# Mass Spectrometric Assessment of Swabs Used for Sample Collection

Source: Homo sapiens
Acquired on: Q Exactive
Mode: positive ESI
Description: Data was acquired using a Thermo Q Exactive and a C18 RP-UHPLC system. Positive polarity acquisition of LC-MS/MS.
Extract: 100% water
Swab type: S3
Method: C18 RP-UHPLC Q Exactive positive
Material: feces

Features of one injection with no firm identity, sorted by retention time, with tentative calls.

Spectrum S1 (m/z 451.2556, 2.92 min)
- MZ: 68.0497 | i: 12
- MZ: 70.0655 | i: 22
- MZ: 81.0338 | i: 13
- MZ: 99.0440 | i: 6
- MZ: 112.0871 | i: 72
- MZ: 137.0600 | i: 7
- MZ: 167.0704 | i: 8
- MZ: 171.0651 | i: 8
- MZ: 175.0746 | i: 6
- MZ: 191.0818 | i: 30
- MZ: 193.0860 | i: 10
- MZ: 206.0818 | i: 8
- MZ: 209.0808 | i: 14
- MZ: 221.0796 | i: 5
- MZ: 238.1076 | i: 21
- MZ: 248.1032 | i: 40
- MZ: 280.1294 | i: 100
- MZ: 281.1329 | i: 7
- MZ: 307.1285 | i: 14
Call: By mass alone: 137.0600 C8H9O2+, 112.0871 C5H10N3+, 99.0440 C5H7O2+, 81.0338 C5H5O+, 70.0655 C4H8N+, 68.0497 C4H6N+. Often a marker: 70.0655 (proline immonium); isomers are possible. Formula candidates: C22H35N4O6+ (97% of fragment height).

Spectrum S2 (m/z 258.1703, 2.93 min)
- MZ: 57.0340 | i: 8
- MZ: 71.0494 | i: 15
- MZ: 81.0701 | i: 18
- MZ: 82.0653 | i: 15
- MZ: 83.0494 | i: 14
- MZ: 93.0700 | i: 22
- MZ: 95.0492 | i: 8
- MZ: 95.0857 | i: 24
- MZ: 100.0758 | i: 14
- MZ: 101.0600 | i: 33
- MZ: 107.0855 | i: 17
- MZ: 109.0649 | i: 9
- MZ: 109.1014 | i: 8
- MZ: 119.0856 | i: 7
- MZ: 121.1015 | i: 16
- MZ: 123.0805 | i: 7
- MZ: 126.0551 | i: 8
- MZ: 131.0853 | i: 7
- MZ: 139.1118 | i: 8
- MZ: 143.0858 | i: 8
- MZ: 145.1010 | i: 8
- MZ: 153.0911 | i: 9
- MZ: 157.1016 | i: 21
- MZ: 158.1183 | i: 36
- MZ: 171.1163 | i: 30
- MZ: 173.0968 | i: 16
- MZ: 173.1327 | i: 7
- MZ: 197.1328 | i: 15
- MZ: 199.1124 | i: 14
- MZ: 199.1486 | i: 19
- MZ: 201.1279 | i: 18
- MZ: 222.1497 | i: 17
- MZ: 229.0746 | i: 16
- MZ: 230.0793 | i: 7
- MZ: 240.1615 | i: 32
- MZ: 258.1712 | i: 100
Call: Best ion formula, uncertain: C13H24NO4+.
Annotated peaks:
- 57.0340 C3H5O+
- 71.0494 C4H7O+
- 81.0701 C6H9+
- 82.0653 C5H8N+
- 83.0494 C5H7O+
- 93.0700 C7H9+
- 95.0492 C6H7O+
- 95.0857 C7H11+
- 100.0758 C5H10NO+
- 101.0600 C5H9O2+
- 107.0855 C8H11+
- 109.0649 C7H9O+
- 109.1014 C8H13+
- 119.0856 C9H11+
- 121.1015 C9H13+
- 123.0805 C8H11O+
- 126.0551 C6H8NO2+
- 131.0853 C10H11+
- 139.1118 C9H15O+
- 143.0858 C11H11+
- 145.1010 C11H13+
- 153.0911 C9H13O2+
- 157.1016 C12H13+
- 158.1183 C8H16NO2+
- 173.0968 C12H13O+
- 222.1497 C13H20NO2+
- 258.1712 C13H24NO4+ precursor

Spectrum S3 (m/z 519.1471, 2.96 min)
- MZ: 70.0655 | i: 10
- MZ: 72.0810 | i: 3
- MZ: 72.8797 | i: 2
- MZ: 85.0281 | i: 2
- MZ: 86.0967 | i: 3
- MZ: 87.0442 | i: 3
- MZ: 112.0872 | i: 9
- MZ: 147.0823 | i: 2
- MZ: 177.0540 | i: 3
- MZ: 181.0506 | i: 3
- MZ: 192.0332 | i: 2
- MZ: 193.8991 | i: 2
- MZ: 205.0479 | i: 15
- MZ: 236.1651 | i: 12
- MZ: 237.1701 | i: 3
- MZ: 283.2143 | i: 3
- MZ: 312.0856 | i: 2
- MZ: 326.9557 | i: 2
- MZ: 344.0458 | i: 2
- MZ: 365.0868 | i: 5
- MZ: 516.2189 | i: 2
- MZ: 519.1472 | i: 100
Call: By mass alone: 112.0872 C5H10N3+, 87.0442 C4H7O2+, 86.0967 C5H12N+, 85.0281 C4H5O2+, 72.0810 C4H10N+, 70.0655 C4H8N+. Often a marker: 86.0967 (leucine or isoleucine immonium), 70.0655 (proline immonium); isomers are possible.
